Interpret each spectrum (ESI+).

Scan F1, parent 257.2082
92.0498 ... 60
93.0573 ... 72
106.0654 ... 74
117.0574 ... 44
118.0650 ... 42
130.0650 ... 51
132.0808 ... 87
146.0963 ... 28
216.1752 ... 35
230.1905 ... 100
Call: Unassigned. RT 8.6 min.

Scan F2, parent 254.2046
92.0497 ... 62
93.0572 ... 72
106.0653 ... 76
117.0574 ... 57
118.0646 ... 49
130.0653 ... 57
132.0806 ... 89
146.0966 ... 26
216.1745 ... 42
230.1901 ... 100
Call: Not annotated. RT 8.6 min.

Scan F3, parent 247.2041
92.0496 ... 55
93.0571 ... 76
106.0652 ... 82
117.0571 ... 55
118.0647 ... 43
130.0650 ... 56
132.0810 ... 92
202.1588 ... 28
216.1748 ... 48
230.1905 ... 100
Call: Unassigned. RT 8.6 min.

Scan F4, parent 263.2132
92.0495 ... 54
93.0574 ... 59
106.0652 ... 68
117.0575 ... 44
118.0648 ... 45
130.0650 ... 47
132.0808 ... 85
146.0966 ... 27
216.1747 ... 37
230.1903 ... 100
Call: Fragments with one fitting formula: 118.0648 C8H8N+, 106.0652 C7H8N+, 92.0495 C6H6N+. Ranked ion formulas (unconfirmed): C16H27N2O+ 0.13. RT 8.7 min.

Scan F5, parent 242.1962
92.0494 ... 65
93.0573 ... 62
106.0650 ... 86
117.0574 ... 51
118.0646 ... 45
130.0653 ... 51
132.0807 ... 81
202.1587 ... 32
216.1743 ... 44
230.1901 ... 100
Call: No confident match or formula. RT 8.7 min.

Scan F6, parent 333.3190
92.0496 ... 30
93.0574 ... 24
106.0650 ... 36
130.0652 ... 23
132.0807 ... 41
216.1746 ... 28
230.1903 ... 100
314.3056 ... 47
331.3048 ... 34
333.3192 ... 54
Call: Fragments with one fitting formula: 130.0652 C9H8N+, 106.0650 C7H8N+, 92.0496 C6H6N+. Often a marker: 130.0652 (indole methylene); isomers are possible. RT 8.8 min.

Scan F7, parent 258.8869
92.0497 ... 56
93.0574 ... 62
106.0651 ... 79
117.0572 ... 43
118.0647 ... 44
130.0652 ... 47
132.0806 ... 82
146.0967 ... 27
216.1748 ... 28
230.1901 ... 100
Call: No confident match or formula. RT 9.0 min.

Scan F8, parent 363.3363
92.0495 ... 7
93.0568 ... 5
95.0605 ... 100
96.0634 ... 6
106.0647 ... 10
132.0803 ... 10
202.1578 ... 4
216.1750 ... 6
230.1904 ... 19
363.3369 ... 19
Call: Ranked ion formulas (unconfirmed): C23H43N2O+ 0.59. Top candidate: [M+H]+ of C23H42N2O. If C23H43N2O+: fragments: 106.0647 C7H8N+, 95.0605 C5H7N2+, 92.0495 C6H6N+. RT 12.4 min.

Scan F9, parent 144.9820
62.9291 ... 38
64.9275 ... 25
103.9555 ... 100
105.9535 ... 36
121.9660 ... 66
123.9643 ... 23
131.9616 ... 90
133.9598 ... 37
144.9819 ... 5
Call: Likely inorganic or metal-containing ion. Estimated probability 0.80. RT 17.5 min.

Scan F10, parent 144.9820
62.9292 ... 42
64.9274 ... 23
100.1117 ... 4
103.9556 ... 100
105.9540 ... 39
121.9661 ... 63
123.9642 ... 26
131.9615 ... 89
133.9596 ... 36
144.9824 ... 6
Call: Likely inorganic or metal-containing ion. Estimated probability 0.80. RT 18.6 min.

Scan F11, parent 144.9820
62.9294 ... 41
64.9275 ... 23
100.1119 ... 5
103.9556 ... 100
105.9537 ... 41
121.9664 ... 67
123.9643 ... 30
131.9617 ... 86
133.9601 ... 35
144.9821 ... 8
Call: Likely inorganic or metal-containing ion. Estimated probability 0.80. RT 19.2 min.

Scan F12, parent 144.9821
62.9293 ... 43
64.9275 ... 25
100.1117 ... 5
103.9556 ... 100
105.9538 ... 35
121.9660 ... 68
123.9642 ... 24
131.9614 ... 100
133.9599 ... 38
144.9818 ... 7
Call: Likely inorganic or metal-containing ion. Estimated probability 0.80. RT 19.7 min.

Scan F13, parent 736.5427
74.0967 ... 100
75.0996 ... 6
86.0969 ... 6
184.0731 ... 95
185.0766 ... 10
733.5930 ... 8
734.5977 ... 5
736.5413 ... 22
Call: Fragments with one fitting formula: 86.0969 C5H12N+, 74.0967 C4H12N+. RT 20.0 min.

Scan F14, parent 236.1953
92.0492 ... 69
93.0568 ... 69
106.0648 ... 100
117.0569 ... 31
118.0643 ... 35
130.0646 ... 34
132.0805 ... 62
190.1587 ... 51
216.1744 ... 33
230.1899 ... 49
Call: Not annotated. RT 22.1 min.

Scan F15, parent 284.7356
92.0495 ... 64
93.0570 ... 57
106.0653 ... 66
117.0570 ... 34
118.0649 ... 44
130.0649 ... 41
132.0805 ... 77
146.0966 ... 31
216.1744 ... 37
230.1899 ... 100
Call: Unknown. RT 24.0 min.

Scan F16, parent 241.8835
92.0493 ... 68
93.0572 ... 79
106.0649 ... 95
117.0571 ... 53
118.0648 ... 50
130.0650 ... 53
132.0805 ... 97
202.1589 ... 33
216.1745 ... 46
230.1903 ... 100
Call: Unassigned. RT 24.0 min.

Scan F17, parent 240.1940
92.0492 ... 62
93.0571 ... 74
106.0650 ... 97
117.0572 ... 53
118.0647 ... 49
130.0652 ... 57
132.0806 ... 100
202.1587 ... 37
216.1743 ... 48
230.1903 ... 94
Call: No annotation. RT 24.1 min.

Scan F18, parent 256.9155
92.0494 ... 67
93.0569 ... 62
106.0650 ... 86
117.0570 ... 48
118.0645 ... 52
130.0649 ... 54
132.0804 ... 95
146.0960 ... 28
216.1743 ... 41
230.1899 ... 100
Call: Unassigned. RT 24.1 min.

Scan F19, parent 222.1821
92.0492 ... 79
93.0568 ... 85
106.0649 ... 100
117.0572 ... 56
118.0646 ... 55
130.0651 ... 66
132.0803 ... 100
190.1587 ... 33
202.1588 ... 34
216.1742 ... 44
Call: No confident match or formula. RT 24.1 min.

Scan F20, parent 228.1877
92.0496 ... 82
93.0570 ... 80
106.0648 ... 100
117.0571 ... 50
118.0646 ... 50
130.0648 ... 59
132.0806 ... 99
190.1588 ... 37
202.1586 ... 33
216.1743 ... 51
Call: No confident match or formula. RT 24.1 min.

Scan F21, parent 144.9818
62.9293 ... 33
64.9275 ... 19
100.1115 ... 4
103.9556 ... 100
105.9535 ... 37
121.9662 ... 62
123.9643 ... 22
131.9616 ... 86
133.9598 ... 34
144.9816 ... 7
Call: Likely inorganic or metal-containing ion. Estimated probability 0.80. RT 24.9 min.

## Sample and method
Sample origin: Xestospongia (sponge)
Study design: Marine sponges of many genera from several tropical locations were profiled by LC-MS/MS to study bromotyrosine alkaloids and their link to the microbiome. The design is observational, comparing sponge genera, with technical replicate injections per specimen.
Sample metadata: setting: Solomon Islands; method: C18 reversed phase, positive ESI, Bruker ImpactII Qq-TOF; material: frozen sponge tissue; extract: dichloromethane-methanol (1:1)
Data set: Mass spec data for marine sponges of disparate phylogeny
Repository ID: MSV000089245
